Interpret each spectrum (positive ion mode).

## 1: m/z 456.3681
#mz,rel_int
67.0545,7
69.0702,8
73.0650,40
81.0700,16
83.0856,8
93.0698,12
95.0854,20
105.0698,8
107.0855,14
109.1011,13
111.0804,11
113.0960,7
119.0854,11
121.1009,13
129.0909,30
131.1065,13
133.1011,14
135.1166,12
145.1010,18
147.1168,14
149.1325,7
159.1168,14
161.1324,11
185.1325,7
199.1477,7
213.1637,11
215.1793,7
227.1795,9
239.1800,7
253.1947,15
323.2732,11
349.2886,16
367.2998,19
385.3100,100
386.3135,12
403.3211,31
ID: Tentatively CC(O)C(O)CCC(C)C1CCC2C3C(O)CC4CC(O)CCC4(C)C3CC(O)C12C or a related isomer (C26H46O5, [M+NH4]+). Likely class: Steroids and steroid derivatives. Estimated probability 0.52. Retention 289 s.
Peaks:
- 67.0545 C5H7+
- 69.0702 C5H9+
- 73.0650 C4H9O+
- 81.0700 C6H9+
- 83.0856 C6H11+
- 93.0698 C7H9+
- 95.0854 C7H11+
- 105.0698 C8H9+
- 107.0855 C8H11+
- 109.1011 C8H13+
- 111.0804 C7H11O+
- 113.0960 C7H13O+
- 119.0854 C9H11+
- 129.0909 C7H13O2+
- 131.1065 C7H15O2+
- 135.1166 C10H15+
- 145.1010 C11H13+
- 147.1168 C11H15+
- 149.1325 C11H17+
- 159.1168 C12H15+
- 161.1324 C12H17+
- 185.1325 C14H17+
- 199.1477 C15H19+
- 213.1637 C16H21+
- 215.1793 C16H23+
- 227.1795 C17H23+
- 239.1800 C18H23+
- 323.2732 C24H35+ loss of C2H15NO5
- 367.2998 C26H39O+ loss of H11NO4
- 385.3100 C26H41O2+ loss of H9NO3
- 403.3211 C26H43O3+ loss of 2 H2O + NH3
Candidates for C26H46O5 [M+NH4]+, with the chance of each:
- CC(O)C(O)CCC(C)C1CCC2C3C(O)CC4CC(O)CCC4(C)C3CC(O)C12C, p=22%
- CC(CCC(O)CCO)C1CCC2C3C(O)CC4CC(O)CCC4(C)C3CC(O)C12C, p=13%
- not listed, p=65%

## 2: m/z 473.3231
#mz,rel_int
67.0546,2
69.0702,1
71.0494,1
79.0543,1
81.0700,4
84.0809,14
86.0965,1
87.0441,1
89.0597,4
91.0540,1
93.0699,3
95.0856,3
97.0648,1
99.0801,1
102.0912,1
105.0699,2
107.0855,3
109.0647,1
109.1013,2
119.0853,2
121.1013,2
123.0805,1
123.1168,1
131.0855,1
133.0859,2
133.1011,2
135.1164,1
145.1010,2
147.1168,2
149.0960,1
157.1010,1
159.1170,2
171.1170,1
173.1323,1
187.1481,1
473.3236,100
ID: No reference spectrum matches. Formula candidates: C24H45N2O7+ (score 0.10, explains 100%). Small ions: 173.1323 C13H17+, 171.1170 C13H15+, 159.1170 C12H15+, 157.1010 C12H13+, 149.0960 C10H13O+, 147.1168 C11H15+, 145.1010 C11H13+, 135.1164 C10H15+, 131.0855 C10H11+, 123.1168 C9H15+, 123.0805 C8H11O+, 119.0853 C9H11+, 109.1013 C8H13+, 109.0647 C7H9O+, 107.0855 C8H11+, 105.0699 C8H9+, 102.0912 C5H12NO+, 97.0648 C6H9O+, 95.0856 C7H11+, 93.0699 C7H9+, 91.0540 C7H7+, 89.0597 C4H9O2+, 87.0441 C4H7O2+, 86.0965 C5H12N+, 84.0809 C5H10N+, 81.0700 C6H9+, 79.0543 C6H7+, 71.0494 C4H7O+, 69.0702 C5H9+, 67.0546 C5H7+. Often a marker: 89.0597 (polyethylene glycol unit), 84.0809 (lysine or pipecolate immonium); isomers are possible. Retention 284 s.

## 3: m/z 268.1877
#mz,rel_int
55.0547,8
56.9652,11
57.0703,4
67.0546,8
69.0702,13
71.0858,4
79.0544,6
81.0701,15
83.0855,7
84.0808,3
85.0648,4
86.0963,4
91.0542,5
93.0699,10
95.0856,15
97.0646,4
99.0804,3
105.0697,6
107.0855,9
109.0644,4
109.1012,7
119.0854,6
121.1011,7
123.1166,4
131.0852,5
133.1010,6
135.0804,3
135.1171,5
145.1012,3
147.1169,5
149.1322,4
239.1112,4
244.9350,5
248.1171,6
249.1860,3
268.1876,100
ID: C13H27NNaO3+; most likely C13H27NO3 as [M+Na]+. No structure assigned. Another ion of the same compound would help confirm this. Estimated probability 0.82. Retention 285 s.
Peaks:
- 55.0547 C4H7+
- 57.0703 C4H9+
- 67.0546 C5H7+
- 69.0702 C5H9+ loss of C8H18NNaO3
- 71.0858 C5H11+ loss of C8H16NNaO3
- 79.0544 C6H7+ loss of C7H20NNaO3
- 81.0701 C6H9+ loss of C7H18NNaO3
- 83.0855 C6H11+ loss of C7H16NNaO3
- 84.0808 C5H10N+ loss of C8H17NaO3
- 85.0648 C5H9O+ loss of C8H18NNaO2
- 86.0963 C5H12N+ loss of C8H15NaO3
- 91.0542 C7H7+ loss of C6H20NNaO3
- 93.0699 C7H9+ loss of C6H18NNaO3
- 95.0856 C7H11+ loss of C6H16NNaO3
- 97.0646 C6H9O+ loss of C7H18NNaO2
- 99.0804 C6H11O+ loss of C7H16NNaO2
- 105.0697 C8H9+ loss of C5H18NNaO3
- 107.0855 C8H11+ loss of C5H16NNaO3
- 109.0644 C7H9O+ loss of C6H18NNaO2
- 109.1012 C8H13+ loss of C5H14NNaO3
- 119.0854 C9H11+ loss of C4H16NNaO3
- 123.1166 C9H15+ loss of C4H12NNaO3
- 131.0852 C10H11+ loss of C3H16NNaO3
- 135.0804 C9H11O+ loss of C4H16NNaO2
- 135.1171 C10H15+ loss of C3H12NNaO3
- 145.1012 C11H13+ loss of C2H14NNaO3
- 147.1169 C11H15+ loss of C2H12NNaO3
- 149.1322 C11H17+ loss of C2H10NNaO3
- 268.1876 C13H27NNaO3+ (precursor)

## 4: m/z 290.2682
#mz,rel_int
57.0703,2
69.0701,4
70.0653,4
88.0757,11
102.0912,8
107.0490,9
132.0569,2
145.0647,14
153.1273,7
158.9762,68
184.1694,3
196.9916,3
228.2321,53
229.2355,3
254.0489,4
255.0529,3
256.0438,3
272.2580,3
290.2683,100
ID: Tentative composition C16H36NO3+. Retention 287 s.

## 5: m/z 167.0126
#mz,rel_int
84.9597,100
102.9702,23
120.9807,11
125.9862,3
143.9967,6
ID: Likely inorganic or metal-containing ion. Estimated probability 0.80. Retention 289 s.

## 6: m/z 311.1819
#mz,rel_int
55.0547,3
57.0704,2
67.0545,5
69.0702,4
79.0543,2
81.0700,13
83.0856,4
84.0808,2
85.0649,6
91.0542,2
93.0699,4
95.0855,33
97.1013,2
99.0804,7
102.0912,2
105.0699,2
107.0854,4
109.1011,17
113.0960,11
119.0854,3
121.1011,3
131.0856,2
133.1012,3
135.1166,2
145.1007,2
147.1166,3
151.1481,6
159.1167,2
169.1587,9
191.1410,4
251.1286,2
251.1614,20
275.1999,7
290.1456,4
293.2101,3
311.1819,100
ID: C15H28NaO5+; most likely C15H28O5 as [M+Na]+. No structure assigned. This scan alone may not settle the call. Estimated probability 0.75. Retention 289 s.
Peaks:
- 55.0547 C4H7+
- 57.0704 C4H9+
- 67.0545 C5H7+
- 69.0702 C5H9+
- 79.0543 C6H7+
- 81.0700 C6H9+
- 83.0856 C6H11+
- 85.0649 C5H9O+
- 91.0542 C7H7+
- 93.0699 C7H9+
- 95.0855 C7H11+
- 97.1013 C7H13+
- 99.0804 C6H11O+
- 105.0699 C8H9+
- 107.0854 C8H11+
- 109.1011 C8H13+
- 113.0960 C7H13O+ loss of C8H15NaO4
- 119.0854 C9H11+ loss of C6H17NaO5
- 131.0856 C10H11+ loss of C5H17NaO5
- 135.1166 C10H15+ loss of C5H13NaO5
- 145.1007 C11H13+ loss of C4H15NaO5
- 147.1166 C11H15+ loss of C4H13NaO5
- 151.1481 C11H19+ loss of C4H9NaO5
- 159.1167 C12H15+ loss of C3H13NaO5
- 169.1587 C11H21O+ loss of C4H7NaO4
- 191.1410 C11H20NaO+ loss of C4H8O4
- 251.1614 C13H24NaO3+ loss of C2H4O2
- 311.1819 C15H28NaO5+ (precursor)

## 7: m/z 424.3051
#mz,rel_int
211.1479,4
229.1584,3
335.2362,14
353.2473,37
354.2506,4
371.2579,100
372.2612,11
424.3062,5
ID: [M+NH4]+ of C24H38O5; probably 3-Dehydrocholic acid, CC(CCC(=O)O)C1CCC2C3C(O)CC4CC(=O)CCC4(C)C3CC(O)C12C or a near isomer. Likely class: Steroids and steroid derivatives. Estimated probability 0.88. Retention 292 s.
Peaks:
- 335.2362 C24H31O+ loss of H11NO4
- 353.2473 C24H33O2+ loss of H9NO3
- 371.2579 C24H35O3+ loss of 2 H2O + NH3
- 424.3062 C24H42NO5+ (precursor)
Candidates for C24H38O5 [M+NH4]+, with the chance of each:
- 3-Dehydrocholic acid, CC(CCC(=O)O)C1CCC2C3C(O)CC4CC(=O)CCC4(C)C3CC(O)C12C, p=31%
- not listed, p=69%

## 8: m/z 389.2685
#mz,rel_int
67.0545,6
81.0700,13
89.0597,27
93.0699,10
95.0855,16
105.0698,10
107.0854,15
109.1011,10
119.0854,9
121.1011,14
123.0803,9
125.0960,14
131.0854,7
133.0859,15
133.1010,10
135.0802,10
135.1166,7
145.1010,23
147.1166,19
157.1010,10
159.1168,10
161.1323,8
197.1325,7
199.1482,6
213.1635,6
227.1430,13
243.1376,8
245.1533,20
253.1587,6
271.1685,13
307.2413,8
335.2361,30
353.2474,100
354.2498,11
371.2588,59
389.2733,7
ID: [M+H-2H2O]+ of C24H40O6; probably CC(CCC(=O)O)C1CCC2C3C(O)C(O)C4CC(O)CCC4(C)C3CC(O)C12C or a near isomer. Estimated probability 0.80. Retention 287 s.
Peaks:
- 67.0545 C5H7+
- 81.0700 C6H9+
- 93.0699 C7H9+
- 95.0855 C7H11+
- 105.0698 C8H9+
- 107.0854 C8H11+
- 109.1011 C8H13+
- 119.0854 C9H11+
- 123.0803 C8H11O+
- 125.0960 C8H13O+
- 131.0854 C10H11+
- 135.0802 C9H11O+
- 135.1166 C10H15+
- 145.1010 C11H13+
- 147.1166 C11H15+
- 157.1010 C12H13+
- 159.1168 C12H15+
- 161.1323 C12H17+
- 197.1325 C15H17+ loss of C9H20O4
- 199.1482 C15H19+ loss of C9H18O4
- 213.1635 C16H21+ loss of C8H16O4
- 227.1430 C16H19O+ loss of C8H18O3
- 243.1376 C16H19O2+ loss of C8H18O2
- 245.1533 C16H21O2+ loss of C8H16O2
- 271.1685 C18H23O2+ loss of C6H14O2
- 307.2413 C23H31+ loss of CH6O4
- 335.2361 C24H31O+ loss of 3 H2O
- 353.2474 C24H33O2+ loss of 2 H2O
- 371.2588 C24H35O3+ loss of H2O
Candidates, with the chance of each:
- 3beta,7alpha,12alpha-Trihydroxychol-5-en-24-oic Acid, CC(CCC(=O)O)C1CCC2C3C(O)C=C4CC(O)CCC4(C)C3CC(O)C12C as [M+H-H2O]+, p=11%
- CC(CCC(=O)O)C1CCC2C3C(O)C(O)C4CC(O)CCC4(C)C3CC(O)C12C as [M+H-2H2O]+, p=5%
- CC(CCC(=O)O)C1CCC2C3C(=O)C(O)C4CC(O)CCC4(C)C3CCC12C as [M+H-H2O]+, p=4%
- not listed, p=80%

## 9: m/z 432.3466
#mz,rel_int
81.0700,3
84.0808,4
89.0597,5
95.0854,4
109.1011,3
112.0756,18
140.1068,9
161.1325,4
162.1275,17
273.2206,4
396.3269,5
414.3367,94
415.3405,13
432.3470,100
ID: Tentatively CC1CNC2C(C)C3C(CC4C5CCC6CC(O)CCC6(C)C5CCC43C)OC2(O)C1 or a related isomer (C27H45NO3, [M+H]+). Likely class: Steroids and steroid derivatives. Estimated probability 0.50. Retention 286 s.
Peaks:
- 112.0756 C6H10NO+
- 140.1068 C8H14NO+
- 161.1325 C12H17+
- 162.1275 C11H16N+
- 273.2206 C19H29O+ loss of C8H17NO2
- 396.3269 C27H42NO+ loss of 2 H2O
- 414.3367 C27H44NO2+ loss of H2O
- 432.3470 C27H46NO3+ (precursor)
Candidates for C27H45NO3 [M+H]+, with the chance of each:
- CC1CNC2C(C)C3C(CC4C5CCC6CC(O)CCC6(C)C5CCC43C)OC2(O)C1, p=35%
- CC1CNC2(CC1O)OC1CC3C4CCC5CC(O)CCC5(C)C4CCC3(C)C1C2C, p=6%
- Peimine, CC1CCC2N(C1)CC1C3CC4C(CC(O)C5CC(O)CCC54C)C3CCC1C2(C)O, p=3%
- not listed, p=56%

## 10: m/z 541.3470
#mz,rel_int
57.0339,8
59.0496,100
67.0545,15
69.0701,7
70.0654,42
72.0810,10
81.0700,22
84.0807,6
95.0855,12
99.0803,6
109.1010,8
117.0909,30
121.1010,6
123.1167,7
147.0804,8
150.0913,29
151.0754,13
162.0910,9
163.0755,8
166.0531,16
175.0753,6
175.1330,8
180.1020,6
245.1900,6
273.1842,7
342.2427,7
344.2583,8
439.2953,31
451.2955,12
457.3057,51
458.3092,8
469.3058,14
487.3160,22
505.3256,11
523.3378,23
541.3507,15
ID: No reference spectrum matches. Formula candidates: C28H49N2O8+ (score 0.85, explains 100%). Top candidate: [M+H]+ of C28H48N2O8. Under C28H49N2O8+: assigned ions: 523.3378 C28H47N2O7+, 505.3256 C28H45N2O6+, 487.3160 C28H43N2O5+, 469.3058 C28H41N2O4+, 457.3057 C27H41N2O4+, 451.2955 C28H39N2O3+, 439.2953 C27H39N2O3+, 344.2583 C22H34NO2+, 273.1842 C18H25O2+, 245.1900 C17H25O+, 180.1020 C10H14NO2+, 175.1330 C9H19O3+, 175.0753 C11H11O2+, 163.0755 C10H11O2+, 162.0910 C10H12NO+, 151.0754 C9H11O2+, 150.0913 C9H12NO+, 147.0804 C10H11O+, 123.1167 C9H15+, 117.0909 C6H13O2+, 109.1010 C8H13+, 99.0803 C6H11O+, 95.0855 C7H11+, 84.0807 C5H10N+, 81.0700 C6H9+, 72.0810 C4H10N+, 70.0654 C4H8N+, 69.0701 C5H9+, 67.0545 C5H7+, 59.0496 C3H7O+, 57.0339 C3H5O+. Precursor loses H2O to 523.3378, 2 H2O to 505.3256, 3 H2O to 487.3160. Retention 291 s.

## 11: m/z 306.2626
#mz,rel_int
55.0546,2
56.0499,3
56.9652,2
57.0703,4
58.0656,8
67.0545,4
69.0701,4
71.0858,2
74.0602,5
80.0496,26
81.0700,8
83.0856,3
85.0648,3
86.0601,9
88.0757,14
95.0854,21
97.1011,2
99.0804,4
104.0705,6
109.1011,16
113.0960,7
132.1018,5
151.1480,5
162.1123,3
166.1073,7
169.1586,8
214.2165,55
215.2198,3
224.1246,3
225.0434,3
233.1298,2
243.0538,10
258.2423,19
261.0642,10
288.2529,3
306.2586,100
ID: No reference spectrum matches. Formula candidates: C16H36NO4+ (score 0.83, explains 86%). Under C16H36NO4+: main product ions: 288.2529 C16H34NO3+, 258.2423 C15H32NO2+, 214.2165 C13H28NO+, 166.1073 C6H16NO4+, 162.1123 C7H16NO3+, 151.1480 C11H19+, 132.1018 C6H14NO2+, 113.0960 C7H13O+, 109.1011 C8H13+, 104.0705 C4H10NO2+, 99.0804 C6H11O+, 95.0854 C7H11+, 88.0757 C4H10NO+, 86.0601 C4H8NO+, 85.0648 C5H9O+, 83.0856 C6H11+, 81.0700 C6H9+, 80.0496 C5H6N+, 74.0602 C3H8NO+, 69.0701 C5H9+, 67.0545 C5H7+, 58.0656 C3H8N+, 57.0703 C4H9+, 56.0499 C3H6N+. Retention 289 s.

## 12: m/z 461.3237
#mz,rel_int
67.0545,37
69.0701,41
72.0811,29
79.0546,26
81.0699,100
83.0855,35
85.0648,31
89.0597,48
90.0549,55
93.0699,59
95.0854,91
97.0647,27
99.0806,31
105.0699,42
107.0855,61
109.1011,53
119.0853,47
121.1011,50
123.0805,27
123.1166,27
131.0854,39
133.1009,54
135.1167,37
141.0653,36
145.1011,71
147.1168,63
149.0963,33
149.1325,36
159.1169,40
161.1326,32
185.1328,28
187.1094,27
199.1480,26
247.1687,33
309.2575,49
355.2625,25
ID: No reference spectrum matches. Formula: undetermined. Small ions: 161.1326 C12H17+, 159.1169 C12H15+, 149.1325 C11H17+, 149.0963 C10H13O+, 147.1168 C11H15+, 145.1011 C11H13+, 141.0653 C6H9N2O2+, 135.1167 C10H15+, 131.0854 C10H11+, 123.1166 C9H15+, 123.0805 C8H11O+, 119.0853 C9H11+, 109.1011 C8H13+, 107.0855 C8H11+, 105.0699 C8H9+, 99.0806 C6H11O+, 97.0647 C6H9O+, 95.0854 C7H11+, 93.0699 C7H9+, 90.0549 C3H8NO2+, 89.0597 C4H9O2+, 85.0648 C5H9O+, 83.0855 C6H11+, 81.0699 C6H9+, 79.0546 C6H7+, 72.0811 C4H10N+, 69.0701 C5H9+, 67.0545 C5H7+. Often a marker: 89.0597 (polyethylene glycol unit); isomers are possible. Retention 290 s.

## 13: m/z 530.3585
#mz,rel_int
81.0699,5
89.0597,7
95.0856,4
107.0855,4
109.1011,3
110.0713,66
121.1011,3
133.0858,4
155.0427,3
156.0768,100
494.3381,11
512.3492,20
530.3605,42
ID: [M+H]+ of C30H47N3O5; probably His-CDCA, CC(CCC(=O)NC(Cc1cnc[nH]1)C(=O)O)C1CCC2C3C(O)CC4CC(O)CCC4(C)C3CCC12C or a near isomer. Estimated probability 0.79. Retention 286 s.
Peaks:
- 81.0699 C6H9+
- 95.0856 C7H11+
- 110.0713 C5H8N3+
- 156.0768 C6H10N3O2+
- 494.3381 C30H44N3O3+ loss of 2 H2O
- 512.3492 C30H46N3O4+ loss of H2O
- 530.3605 C30H48N3O5+ (precursor)

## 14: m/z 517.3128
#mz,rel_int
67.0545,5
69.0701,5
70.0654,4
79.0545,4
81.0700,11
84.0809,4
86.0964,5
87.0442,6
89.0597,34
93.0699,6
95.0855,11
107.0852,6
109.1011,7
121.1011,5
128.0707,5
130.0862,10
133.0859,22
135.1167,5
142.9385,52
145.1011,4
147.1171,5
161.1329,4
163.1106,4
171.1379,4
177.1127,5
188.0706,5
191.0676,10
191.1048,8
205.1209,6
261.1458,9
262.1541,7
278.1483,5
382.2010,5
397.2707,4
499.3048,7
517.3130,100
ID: Tentative composition C28H46NaO7+. Estimated probability 0.53. Retention 286 s.
Peaks:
- 67.0545 C5H7+
- 69.0701 C5H9+
- 79.0545 C6H7+
- 81.0700 C6H9+
- 87.0442 C4H7O2+
- 93.0699 C7H9+
- 95.0855 C7H11+
- 107.0852 C8H11+
- 109.1011 C8H13+
- 135.1167 C10H15+
- 145.1011 C11H13+
- 147.1171 C11H15+
- 161.1329 C12H17+
- 171.1379 C10H19O2+
- 191.0676 C9H12NaO3+
- 191.1048 C10H16NaO2+
- 261.1458 C14H22NaO3+
- 397.2707 C24H38NaO3+ loss of C4H8O4
- 499.3048 C28H44NaO6+ loss of H2O
- 517.3130 C28H46NaO7+ (precursor)

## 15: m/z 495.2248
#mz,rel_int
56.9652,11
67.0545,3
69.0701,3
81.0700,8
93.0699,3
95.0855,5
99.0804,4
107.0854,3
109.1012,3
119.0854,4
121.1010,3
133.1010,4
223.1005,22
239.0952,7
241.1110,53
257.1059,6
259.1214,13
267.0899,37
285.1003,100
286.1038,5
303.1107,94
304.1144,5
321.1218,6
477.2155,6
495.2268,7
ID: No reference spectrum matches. Formula candidates: C22H41O8P2+ (score 0.22, explains 96%). Small ions: 81.0700 C6H9+. Retention 293 s.

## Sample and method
Sample origin: Homo sapiens
Mass spectrometer: Q Exactive
Study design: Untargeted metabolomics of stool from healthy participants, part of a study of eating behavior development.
Clinical group: healthy
Material: stool
Extract: ethanol-water (9:1)
Method: C18 RP-UHPLC, Q Exactive, positive mode
Title: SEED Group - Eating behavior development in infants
Keywords: Metabolomics
Accession: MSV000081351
